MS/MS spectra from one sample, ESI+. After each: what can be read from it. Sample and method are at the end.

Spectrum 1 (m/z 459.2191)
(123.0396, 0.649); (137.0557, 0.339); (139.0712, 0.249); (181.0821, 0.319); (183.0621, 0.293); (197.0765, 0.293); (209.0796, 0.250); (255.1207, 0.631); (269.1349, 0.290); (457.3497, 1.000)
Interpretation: Likely magnesium adduct ion: MgC16H38N3O8Cl+. Confidence 0.85. Retention time: 408 s.

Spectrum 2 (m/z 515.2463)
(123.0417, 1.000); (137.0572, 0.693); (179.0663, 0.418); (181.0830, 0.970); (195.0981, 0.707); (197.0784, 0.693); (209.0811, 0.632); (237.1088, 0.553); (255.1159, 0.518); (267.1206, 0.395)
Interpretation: Best ion formula, uncertain: C21H35N6O9+. The call may need more than this one scan. Confidence 0.70. Retention time: 409 s.

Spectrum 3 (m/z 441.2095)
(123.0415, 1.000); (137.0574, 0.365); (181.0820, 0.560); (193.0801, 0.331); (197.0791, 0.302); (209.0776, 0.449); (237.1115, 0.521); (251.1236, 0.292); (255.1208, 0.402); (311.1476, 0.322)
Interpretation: Likely formula C20H34O9 ([M+Na]+, ion C20H34NaO9+). A better scan would help confirm this. Confidence 0.78. Retention time: 410 s.
Assigned peaks: 251.1236: C12H20NaO4+

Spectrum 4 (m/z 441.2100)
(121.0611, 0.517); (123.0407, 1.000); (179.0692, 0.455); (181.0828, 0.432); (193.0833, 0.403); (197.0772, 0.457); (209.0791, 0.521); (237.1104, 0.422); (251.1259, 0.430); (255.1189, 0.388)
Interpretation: Likely formula C20H34O9 ([M+Na]+, ion C20H34NaO9+). A better scan would help confirm this. Confidence 0.77. Retention time: 411 s.

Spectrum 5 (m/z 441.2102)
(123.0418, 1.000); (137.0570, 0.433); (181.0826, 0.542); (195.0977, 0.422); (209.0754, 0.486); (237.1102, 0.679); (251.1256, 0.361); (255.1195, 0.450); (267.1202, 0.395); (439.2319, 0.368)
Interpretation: Likely formula C20H34O9 ([M+Na]+, ion C20H34NaO9+). A better scan would help confirm this. Confidence 0.80. Retention time: 415 s.

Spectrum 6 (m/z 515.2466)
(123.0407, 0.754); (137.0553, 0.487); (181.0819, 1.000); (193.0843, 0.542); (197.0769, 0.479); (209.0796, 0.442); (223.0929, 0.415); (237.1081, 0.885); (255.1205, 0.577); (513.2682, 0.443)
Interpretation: Best ion formula, uncertain: C21H35N6O9+. The call may need more than this one scan. Confidence 0.71. Retention time: 416 s.

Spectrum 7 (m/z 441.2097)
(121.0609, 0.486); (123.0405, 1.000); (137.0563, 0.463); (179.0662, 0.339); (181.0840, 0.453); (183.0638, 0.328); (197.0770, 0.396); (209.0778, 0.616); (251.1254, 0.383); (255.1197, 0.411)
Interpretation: Likely formula C20H34O9 ([M+Na]+, ion C20H34NaO9+). A better scan would help confirm this. Confidence 0.78. Retention time: 417 s.

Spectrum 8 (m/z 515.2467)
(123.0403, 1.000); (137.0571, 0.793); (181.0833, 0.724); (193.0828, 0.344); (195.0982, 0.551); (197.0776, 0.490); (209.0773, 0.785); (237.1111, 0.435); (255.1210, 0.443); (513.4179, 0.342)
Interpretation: Best ion formula, uncertain: C21H35N6O9+. The call may need more than this one scan. Confidence 0.68. Retention time: 418 s.

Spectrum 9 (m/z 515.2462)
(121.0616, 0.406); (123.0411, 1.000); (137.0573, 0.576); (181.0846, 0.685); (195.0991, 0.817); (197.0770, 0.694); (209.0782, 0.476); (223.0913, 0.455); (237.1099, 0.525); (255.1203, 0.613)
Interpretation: Best ion formula, uncertain: C21H35N6O9+. The call may need more than this one scan. Confidence 0.73. Retention time: 419 s.

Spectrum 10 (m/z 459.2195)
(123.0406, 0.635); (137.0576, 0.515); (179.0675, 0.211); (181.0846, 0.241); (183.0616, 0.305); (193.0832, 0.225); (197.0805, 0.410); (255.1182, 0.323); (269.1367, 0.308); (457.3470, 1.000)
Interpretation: Likely magnesium adduct ion: MgC16H38N3O8Cl+. Confidence 0.85. Retention time: 421 s.

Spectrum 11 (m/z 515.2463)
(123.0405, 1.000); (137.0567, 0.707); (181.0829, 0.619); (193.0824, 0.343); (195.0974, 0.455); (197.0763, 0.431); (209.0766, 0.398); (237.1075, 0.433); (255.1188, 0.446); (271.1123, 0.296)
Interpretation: Best ion formula, uncertain: C21H35N6O9+. The call may need more than this one scan. Confidence 0.73. Retention time: 422 s.

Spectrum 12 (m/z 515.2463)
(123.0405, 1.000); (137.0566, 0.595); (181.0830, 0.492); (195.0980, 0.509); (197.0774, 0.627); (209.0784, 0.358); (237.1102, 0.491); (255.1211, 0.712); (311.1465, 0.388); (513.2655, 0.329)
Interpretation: Best ion formula, uncertain: C21H35N6O9+. The call may need more than this one scan. Confidence 0.68. Retention time: 423 s.

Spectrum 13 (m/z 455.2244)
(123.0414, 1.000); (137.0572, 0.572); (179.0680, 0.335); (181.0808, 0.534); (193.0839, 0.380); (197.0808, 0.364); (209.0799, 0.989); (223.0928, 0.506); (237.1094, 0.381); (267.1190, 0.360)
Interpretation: Likely formula C21H36O9 ([M+Na]+, ion C21H36NaO9+). A better scan would help confirm this. Confidence 0.84. Retention time: 423 s.

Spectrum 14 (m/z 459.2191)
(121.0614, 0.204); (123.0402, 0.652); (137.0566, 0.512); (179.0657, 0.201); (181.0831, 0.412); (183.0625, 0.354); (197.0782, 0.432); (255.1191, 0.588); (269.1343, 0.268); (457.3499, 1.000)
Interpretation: Likely magnesium adduct ion: MgC16H38N3O8Cl+. Confidence 0.85. Retention time: 427 s.

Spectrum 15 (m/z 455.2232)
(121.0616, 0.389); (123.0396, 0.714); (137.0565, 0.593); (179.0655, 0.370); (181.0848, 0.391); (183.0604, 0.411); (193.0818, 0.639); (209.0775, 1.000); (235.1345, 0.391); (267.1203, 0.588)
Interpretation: Likely formula C21H36O9 ([M+Na]+, ion C21H36NaO9+). A better scan would help confirm this. Confidence 0.74. Retention time: 427 s.

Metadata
Organism or sample type: Penicillium lineolatum
MS platform: impact HD
Preparation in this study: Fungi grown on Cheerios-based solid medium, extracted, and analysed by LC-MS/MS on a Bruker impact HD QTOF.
Medium: Cheerios-based medium
Material: fungal culture extract
Dataset: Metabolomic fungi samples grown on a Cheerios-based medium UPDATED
